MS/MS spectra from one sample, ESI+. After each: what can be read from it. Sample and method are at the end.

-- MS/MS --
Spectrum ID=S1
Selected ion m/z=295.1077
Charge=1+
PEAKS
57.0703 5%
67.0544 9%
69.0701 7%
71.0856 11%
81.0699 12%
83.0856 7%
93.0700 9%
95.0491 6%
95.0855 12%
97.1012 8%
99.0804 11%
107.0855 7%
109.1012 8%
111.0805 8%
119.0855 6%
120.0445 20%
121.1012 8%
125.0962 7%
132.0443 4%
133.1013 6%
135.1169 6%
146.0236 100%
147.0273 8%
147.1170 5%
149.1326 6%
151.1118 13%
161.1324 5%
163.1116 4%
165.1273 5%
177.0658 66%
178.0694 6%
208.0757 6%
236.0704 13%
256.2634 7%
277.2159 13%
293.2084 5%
[M+H]+ of C17H14N2O3; probably cyclopenin, CN1C(=O)c2ccccc2N=C(O)C12OC2c1ccccc1 or a near isomer. Class: Benzodiazepines. Confidence 0.89. Eluted at 7.6 min.
Peak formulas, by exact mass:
  m/z 236.0704 C15H10NO2+ (C2H5NO lost)
  m/z 208.0757 C14H10NO+ (C3H5NO2 lost)
  m/z 177.0658 C9H9N2O2+ (C8H6O lost)
  m/z 132.0443 C8H6NO+ (C9H9NO2 lost)
  m/z 120.0445 C7H6NO+ (C10H9NO2 lost)
  m/z 119.0855 C9H11+ (C8H4N2O3 lost)
  m/z 95.0491 C6H7O+
  m/z 93.0700 C7H9+
  m/z 81.0699 C6H9+
  m/z 69.0701 C5H9+
  m/z 67.0544 C5H7+
Ranked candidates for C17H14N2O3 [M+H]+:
  0.30 cyclopenin, CN1C(=O)c2ccccc2N=C(O)C12OC2c1ccccc1
  0.70 other

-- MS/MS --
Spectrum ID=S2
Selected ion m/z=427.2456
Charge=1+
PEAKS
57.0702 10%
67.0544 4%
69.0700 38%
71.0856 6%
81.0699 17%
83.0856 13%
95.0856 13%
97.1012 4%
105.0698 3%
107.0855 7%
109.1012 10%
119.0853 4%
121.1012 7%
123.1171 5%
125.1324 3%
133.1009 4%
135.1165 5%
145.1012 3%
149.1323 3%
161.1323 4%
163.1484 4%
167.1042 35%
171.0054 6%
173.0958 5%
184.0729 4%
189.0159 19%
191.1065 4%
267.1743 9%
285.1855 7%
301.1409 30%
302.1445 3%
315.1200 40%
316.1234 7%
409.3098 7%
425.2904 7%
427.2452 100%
By mass alone: 163.1484 C12H19+, 161.1323 C12H17+, 149.1323 C11H17+, 145.1012 C11H13+, 135.1165 C10H15+, 133.1009 C10H13+, 125.1324 C9H17+, 123.1171 C9H15+, 121.1012 C9H13+, 119.0853 C9H11+, 109.1012 C8H13+, 107.0855 C8H11+, 105.0698 C8H9+, 97.1012 C7H13+, 95.0856 C7H11+, 83.0856 C6H11+, 81.0699 C6H9+, 71.0856 C5H11+, 69.0700 C5H9+, 67.0544 C5H7+, 57.0702 C4H9+. Ranked ion formulas (unconfirmed): C24H36NaO5+, score 0.08. Eluted at 7.5 min.

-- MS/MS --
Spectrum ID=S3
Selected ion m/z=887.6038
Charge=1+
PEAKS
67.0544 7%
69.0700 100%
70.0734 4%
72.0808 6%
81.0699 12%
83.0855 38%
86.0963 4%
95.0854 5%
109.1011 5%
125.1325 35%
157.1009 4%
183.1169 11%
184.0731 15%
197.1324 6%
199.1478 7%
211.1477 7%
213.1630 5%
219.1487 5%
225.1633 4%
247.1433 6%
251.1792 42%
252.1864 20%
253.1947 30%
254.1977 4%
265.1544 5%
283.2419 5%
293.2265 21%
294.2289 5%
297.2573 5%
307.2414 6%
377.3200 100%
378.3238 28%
By mass alone: 125.1325 C9H17+, 109.1011 C8H13+, 95.0854 C7H11+, 83.0855 C6H11+, 81.0699 C6H9+, 72.0808 C4H10N+, 69.0700 C5H9+, 67.0544 C5H7+. Eluted at 7.5 min.

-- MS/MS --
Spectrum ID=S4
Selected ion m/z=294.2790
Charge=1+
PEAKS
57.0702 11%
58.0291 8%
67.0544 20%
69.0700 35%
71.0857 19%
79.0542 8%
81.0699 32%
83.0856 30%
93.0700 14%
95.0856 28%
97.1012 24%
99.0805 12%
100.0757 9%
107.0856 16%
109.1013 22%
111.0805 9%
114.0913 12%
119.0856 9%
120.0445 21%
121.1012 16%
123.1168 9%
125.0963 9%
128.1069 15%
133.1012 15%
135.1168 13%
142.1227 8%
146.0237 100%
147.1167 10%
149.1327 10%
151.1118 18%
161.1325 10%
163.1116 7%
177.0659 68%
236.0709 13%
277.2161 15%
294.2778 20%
Ion formula C19H36NO+; adduct and structure open. Confidence 0.99. Eluted at 7.4 min.
Peak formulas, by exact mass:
  m/z 294.2778 C19H36NO+ precursor
  m/z 161.1325 C12H17+ (C7H19NO lost)
  m/z 151.1118 C10H15O+ (C9H21N lost)
  m/z 149.1327 C11H17+ (C8H19NO lost)
  m/z 147.1167 C11H15+ (C8H21NO lost)
  m/z 142.1227 C8H16NO+ (C11H20 lost)
  m/z 135.1168 C10H15+ (C9H21NO lost)
  m/z 133.1012 C10H13+ (C9H23NO lost)
  m/z 128.1069 C7H14NO+ (C12H22 lost)
  m/z 125.0963 C8H13O+ (C11H23N lost)
  m/z 123.1168 C9H15+ (C10H21NO lost)
  m/z 121.1012 C9H13+ (C10H23NO lost)
  m/z 119.0856 C9H11+ (C10H25NO lost)
  m/z 114.0913 C6H12NO+ (C13H24 lost)
  m/z 111.0805 C7H11O+ (C12H25N lost)
  m/z 109.1013 C8H13+ (C11H23NO lost)
  m/z 107.0856 C8H11+ (C11H25NO lost)
  m/z 100.0757 C5H10NO+ (C14H26 lost)
  m/z 99.0805 C6H11O+ (C13H25N lost)
  m/z 97.1012 C7H13+ (C12H23NO lost)
  m/z 95.0856 C7H11+ (C12H25NO lost)
  m/z 93.0700 C7H9+
  m/z 83.0856 C6H11+
  m/z 81.0699 C6H9+
  m/z 79.0542 C6H7+
  m/z 71.0857 C5H11+
  m/z 69.0700 C5H9+
  m/z 67.0544 C5H7+
  m/z 58.0291 C2H4NO+
  m/z 57.0702 C4H9+

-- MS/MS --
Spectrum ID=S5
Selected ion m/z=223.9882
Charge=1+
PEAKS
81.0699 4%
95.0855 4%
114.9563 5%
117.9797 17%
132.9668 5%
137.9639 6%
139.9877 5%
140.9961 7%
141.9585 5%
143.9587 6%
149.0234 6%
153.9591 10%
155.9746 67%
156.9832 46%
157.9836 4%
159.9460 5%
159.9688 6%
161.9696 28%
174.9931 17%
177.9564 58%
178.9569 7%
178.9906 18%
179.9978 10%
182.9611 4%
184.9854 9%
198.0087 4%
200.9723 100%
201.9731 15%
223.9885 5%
Likely inorganic or metal-containing ion. Confidence 0.80. Eluted at 7.5 min.

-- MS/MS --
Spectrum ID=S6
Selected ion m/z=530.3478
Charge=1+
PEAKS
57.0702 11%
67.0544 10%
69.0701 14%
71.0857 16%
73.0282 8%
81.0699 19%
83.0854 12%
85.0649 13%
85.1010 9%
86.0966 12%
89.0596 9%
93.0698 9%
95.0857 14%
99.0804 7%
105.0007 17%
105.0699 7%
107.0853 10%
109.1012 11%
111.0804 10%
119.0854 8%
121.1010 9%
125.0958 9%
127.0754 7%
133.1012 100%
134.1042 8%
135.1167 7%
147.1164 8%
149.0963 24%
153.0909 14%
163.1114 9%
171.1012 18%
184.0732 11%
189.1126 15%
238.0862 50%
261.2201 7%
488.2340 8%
Ion formula probably C31H48NO6+. Confidence 0.53. Eluted at 7.3 min.
Peak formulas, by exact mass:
  m/z 238.0862 C15H12NO2+
  m/z 189.1126 C9H17O4+
  m/z 184.0732 C9H12O4+•
  m/z 171.1012 C9H15O3+
  m/z 163.1114 C11H15O+
  m/z 153.0909 C9H13O2+
  m/z 149.0963 C10H13O+
  m/z 147.1164 C11H15+
  m/z 135.1167 C10H15+
  m/z 133.1012 C10H13+
  m/z 127.0754 C7H11O2+
  m/z 125.0958 C8H13O+
  m/z 121.1010 C9H13+
  m/z 119.0854 C9H11+
  m/z 111.0804 C7H11O+
  m/z 109.1012 C8H13+
  m/z 107.0853 C8H11+
  m/z 105.0699 C8H9+
  m/z 99.0804 C6H11O+
  m/z 95.0857 C7H11+
  m/z 93.0698 C7H9+
  m/z 86.0966 C5H12N+
  m/z 85.1010 C6H13+
  m/z 85.0649 C5H9O+
  m/z 83.0854 C6H11+
  m/z 81.0699 C6H9+
  m/z 73.0282 C3H5O2+
  m/z 71.0857 C5H11+
  m/z 69.0701 C5H9+
  m/z 67.0544 C5H7+
  m/z 57.0702 C4H9+

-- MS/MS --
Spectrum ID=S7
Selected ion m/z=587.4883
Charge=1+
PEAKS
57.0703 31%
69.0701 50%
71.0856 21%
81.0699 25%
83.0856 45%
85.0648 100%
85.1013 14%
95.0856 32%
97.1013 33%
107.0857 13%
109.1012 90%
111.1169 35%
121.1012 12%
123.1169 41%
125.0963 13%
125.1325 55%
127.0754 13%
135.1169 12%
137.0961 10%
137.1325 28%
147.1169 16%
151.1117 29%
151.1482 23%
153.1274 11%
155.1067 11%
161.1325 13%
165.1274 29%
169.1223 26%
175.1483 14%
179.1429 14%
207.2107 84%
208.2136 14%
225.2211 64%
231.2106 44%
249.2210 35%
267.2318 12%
Ranked ion formulas (unconfirmed): C34H67O7+, score 0.88. Top candidate: [M+H]+ of C34H66O7. Under C34H67O7+: assigned ions: 267.2318 C17H31O2+, 249.2210 C17H29O+, 231.2106 C17H27+, 225.2211 C15H29O+, 207.2107 C15H27+, 179.1429 C12H19O+, 175.1483 C13H19+, 169.1223 C10H17O2+, 165.1274 C11H17O+, 161.1325 C12H17+, 155.1067 C9H15O2+, 153.1274 C10H17O+, 151.1482 C11H19+, 151.1117 C10H15O+, 147.1169 C11H15+, 137.1325 C10H17+, 137.0961 C9H13O+, 135.1169 C10H15+, 127.0754 C7H11O2+, 125.1325 C9H17+, 125.0963 C8H13O+, 123.1169 C9H15+, 121.1012 C9H13+, 111.1169 C8H15+, 109.1012 C8H13+, 107.0857 C8H11+, 97.1013 C7H13+, 95.0856 C7H11+, 85.1013 C6H13+, 85.0648 C5H9O+, 83.0856 C6H11+, 81.0699 C6H9+, 71.0856 C5H11+, 69.0701 C5H9+, 57.0703 C4H9+. Eluted at 7.3 min.

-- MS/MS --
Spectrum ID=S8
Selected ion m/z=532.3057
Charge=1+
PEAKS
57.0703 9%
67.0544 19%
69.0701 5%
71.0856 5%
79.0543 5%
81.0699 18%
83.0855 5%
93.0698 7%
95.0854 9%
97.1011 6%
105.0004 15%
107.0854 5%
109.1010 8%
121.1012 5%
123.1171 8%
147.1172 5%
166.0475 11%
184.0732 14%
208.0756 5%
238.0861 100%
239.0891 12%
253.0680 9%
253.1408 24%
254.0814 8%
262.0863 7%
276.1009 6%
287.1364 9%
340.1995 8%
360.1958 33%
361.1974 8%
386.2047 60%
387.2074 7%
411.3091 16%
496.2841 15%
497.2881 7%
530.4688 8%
Neutral losses: 2 H2O to 496.2841. By mass alone: 123.1171 C9H15+, 109.1010 C8H13+, 97.1011 C7H13+, 95.0854 C7H11+, 93.0698 C7H9+, 83.0855 C6H11+, 81.0699 C6H9+, 69.0701 C5H9+, 67.0544 C5H7+, 57.0703 C4H9+. Eluted at 7.4 min.

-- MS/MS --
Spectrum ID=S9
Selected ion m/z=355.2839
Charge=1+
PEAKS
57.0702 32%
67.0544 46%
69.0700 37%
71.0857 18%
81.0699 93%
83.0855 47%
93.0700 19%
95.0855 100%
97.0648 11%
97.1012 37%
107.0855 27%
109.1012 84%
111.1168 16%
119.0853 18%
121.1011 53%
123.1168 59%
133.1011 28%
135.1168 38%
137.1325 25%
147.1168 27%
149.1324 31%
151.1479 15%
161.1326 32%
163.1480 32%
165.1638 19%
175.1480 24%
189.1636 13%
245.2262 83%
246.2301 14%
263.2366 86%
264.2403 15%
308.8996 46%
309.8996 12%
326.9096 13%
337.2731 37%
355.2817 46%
Ion C21H39O4+, likely [M+H]+ of C21H38O4; structure open. Confidence 0.97. Eluted at 7.4 min.
Peak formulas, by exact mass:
  m/z 355.2817 C21H39O4+ precursor
  m/z 337.2731 C21H37O3+ (H2O lost)
  m/z 263.2366 C18H31O+ (C3H8O3 lost)
  m/z 245.2262 C18H29+ (C3H10O4 lost)
  m/z 189.1636 C14H21+ (C7H18O4 lost)
  m/z 175.1480 C13H19+ (C8H20O4 lost)
  m/z 165.1638 C12H21+ (C9H18O4 lost)
  m/z 163.1480 C12H19+ (C9H20O4 lost)
  m/z 161.1326 C12H17+ (C9H22O4 lost)
  m/z 151.1479 C11H19+
  m/z 149.1324 C11H17+
  m/z 147.1168 C11H15+
  m/z 137.1325 C10H17+
  m/z 135.1168 C10H15+
  m/z 133.1011 C10H13+
  m/z 123.1168 C9H15+
  m/z 121.1011 C9H13+
  m/z 119.0853 C9H11+
  m/z 111.1168 C8H15+
  m/z 109.1012 C8H13+
  m/z 107.0855 C8H11+
  m/z 97.1012 C7H13+
  m/z 97.0648 C6H9O+
  m/z 95.0855 C7H11+
  m/z 93.0700 C7H9+
  m/z 83.0855 C6H11+
  m/z 81.0699 C6H9+
  m/z 71.0857 C5H11+
  m/z 69.0700 C5H9+
  m/z 67.0544 C5H7+
  m/z 57.0702 C4H9+

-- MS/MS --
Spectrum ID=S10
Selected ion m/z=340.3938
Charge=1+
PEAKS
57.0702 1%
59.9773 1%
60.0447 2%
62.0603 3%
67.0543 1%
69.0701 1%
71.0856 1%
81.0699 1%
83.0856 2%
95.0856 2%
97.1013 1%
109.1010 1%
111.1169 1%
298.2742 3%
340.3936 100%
By mass alone: 111.1169 C8H15+, 109.1010 C8H13+, 97.1013 C7H13+, 95.0856 C7H11+, 83.0856 C6H11+, 81.0699 C6H9+, 71.0856 C5H11+, 69.0701 C5H9+, 67.0543 C5H7+, 62.0603 C2H8NO+, 60.0447 C2H6NO+, 57.0702 C4H9+. Eluted at 7.3 min.

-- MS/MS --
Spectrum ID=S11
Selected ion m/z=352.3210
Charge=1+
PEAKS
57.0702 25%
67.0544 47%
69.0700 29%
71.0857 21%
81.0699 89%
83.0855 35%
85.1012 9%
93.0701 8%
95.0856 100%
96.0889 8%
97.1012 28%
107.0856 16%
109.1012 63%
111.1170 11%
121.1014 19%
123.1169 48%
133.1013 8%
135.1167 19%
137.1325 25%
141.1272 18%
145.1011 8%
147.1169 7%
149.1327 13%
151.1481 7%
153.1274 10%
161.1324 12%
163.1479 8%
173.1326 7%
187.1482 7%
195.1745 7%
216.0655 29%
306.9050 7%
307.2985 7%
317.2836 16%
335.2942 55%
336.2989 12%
A weak lead: FA 22:3, C22H38O2, [M+NH4]+. Confidence 0.53. Eluted at 7.3 min.
Peak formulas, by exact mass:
  m/z 335.2942 C22H39O2+ (NH3 lost)
  m/z 317.2836 C22H37O+ (H2O + NH3 lost)
  m/z 195.1745 C13H23O+ (C9H19NO lost)
  m/z 187.1482 C14H19+ (C8H23NO2 lost)
  m/z 173.1326 C13H17+ (C9H25NO2 lost)
  m/z 163.1479 C12H19+ (C10H23NO2 lost)
  m/z 161.1324 C12H17+ (C10H25NO2 lost)
  m/z 153.1274 C10H17O+ (C12H25NO lost)
  m/z 151.1481 C11H19+
  m/z 149.1327 C11H17+
  m/z 147.1169 C11H15+
  m/z 145.1011 C11H13+
  m/z 141.1272 C9H17O+
  m/z 137.1325 C10H17+
  m/z 135.1167 C10H15+
  m/z 133.1013 C10H13+
  m/z 123.1169 C9H15+
  m/z 121.1014 C9H13+
  m/z 111.1170 C8H15+
  m/z 109.1012 C8H13+
  m/z 107.0856 C8H11+
  m/z 97.1012 C7H13+
  m/z 95.0856 C7H11+
  m/z 93.0701 C7H9+
  m/z 85.1012 C6H13+
  m/z 83.0855 C6H11+
  m/z 81.0699 C6H9+
  m/z 71.0857 C5H11+
  m/z 69.0700 C5H9+
  m/z 67.0544 C5H7+
  m/z 57.0702 C4H9+

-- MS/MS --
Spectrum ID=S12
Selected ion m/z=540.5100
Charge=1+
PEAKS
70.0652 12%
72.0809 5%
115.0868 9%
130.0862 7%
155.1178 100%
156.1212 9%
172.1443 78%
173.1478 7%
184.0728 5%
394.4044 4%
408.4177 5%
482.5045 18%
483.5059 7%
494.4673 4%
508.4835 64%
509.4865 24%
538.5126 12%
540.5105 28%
Neutral losses: CH4O to 508.4835. By mass alone: 172.1443 C8H18N3O+, 155.1178 C8H15N2O+, 130.0862 C6H12NO2+, 115.0868 C5H11N2O+, 70.0652 C4H8N+. Ranked ion formulas (unconfirmed): C32H66N3O3+, score 0.17. Eluted at 7.6 min.

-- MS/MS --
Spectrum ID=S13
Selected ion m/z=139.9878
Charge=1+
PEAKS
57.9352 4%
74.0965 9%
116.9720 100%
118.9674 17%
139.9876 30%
Likely inorganic or metal-containing ion. Confidence 0.80. Eluted at 7.5 min.

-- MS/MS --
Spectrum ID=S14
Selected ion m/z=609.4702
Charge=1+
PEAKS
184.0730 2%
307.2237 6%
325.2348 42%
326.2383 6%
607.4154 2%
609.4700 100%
Ion formula probably C34H66NaO7+. Confidence 0.67. Eluted at 7.3 min.
Peak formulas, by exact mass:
  m/z 609.4700 C34H66NaO7+ precursor
  m/z 325.2348 C17H34NaO4+
  m/z 307.2237 C17H32NaO3+
Ranked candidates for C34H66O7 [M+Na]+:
  0.11 CCCCCCCCCCCCCCC(O)(CO)C(=O)OC(=O)C(O)(CO)CCCCCCCCCCCCCC
  0.04 CCCCCCCC(O)(CCCCCCC)C(O)C(=O)OC(=O)C(O)C(O)(CCCCCCC)CCCCCCC
  0.85 other

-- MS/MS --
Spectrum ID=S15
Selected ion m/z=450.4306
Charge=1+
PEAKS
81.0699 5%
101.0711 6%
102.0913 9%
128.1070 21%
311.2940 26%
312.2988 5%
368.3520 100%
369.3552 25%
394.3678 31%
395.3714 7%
Ion formula C29H56NO2+; adduct and structure open. This scan alone may not settle the call. Confidence 0.95. Eluted at 7.3 min.
Peak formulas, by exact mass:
  m/z 394.3678 C25H48NO2+ (C4H8 lost)
  m/z 368.3520 C23H46NO2+ (C6H10 lost)
  m/z 311.2940 C20H39O2+ (C9H17N lost)
  m/z 128.1070 C7H14NO+
  m/z 102.0913 C5H12NO+
  m/z 81.0699 C6H9+

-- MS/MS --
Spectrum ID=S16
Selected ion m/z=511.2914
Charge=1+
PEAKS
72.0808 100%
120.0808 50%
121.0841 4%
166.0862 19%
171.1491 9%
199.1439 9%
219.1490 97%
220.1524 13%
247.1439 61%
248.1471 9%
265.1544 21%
[M+H]+ of C28H38N4O5; a weak lead is Bilaid A, CC(C)C(NC(=O)C(N)Cc1ccccc1)C(=O)NC(C(=O)NC(Cc1ccccc1)C(=O)O)C(C)C or something close to it. Confidence 0.53. Eluted at 7.4 min.
Peak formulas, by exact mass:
  m/z 265.1544 C14H21N2O3+
  m/z 247.1439 C14H19N2O2+
  m/z 219.1490 C13H19N2O+
  m/z 199.1439 C10H19N2O2+
  m/z 171.1491 C9H19N2O+
  m/z 166.0862 C9H12NO2+
  m/z 120.0808 C8H10N+
  m/z 72.0808 C4H10N+
Ranked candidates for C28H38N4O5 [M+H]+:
  0.42 Bilaid A, CC(C)C(NC(=O)C(N)Cc1ccccc1)C(=O)NC(C(=O)NC(Cc1ccccc1)C(=O)O)C(C)C
  0.58 other

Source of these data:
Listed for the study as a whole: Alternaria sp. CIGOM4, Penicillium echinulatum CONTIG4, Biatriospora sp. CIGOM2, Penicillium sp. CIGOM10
MS platform: Q Exactive Plus
Material: rice culture organic extract
Dataset: CIGOM SELECTED 15 g 20210726 MASSIVE
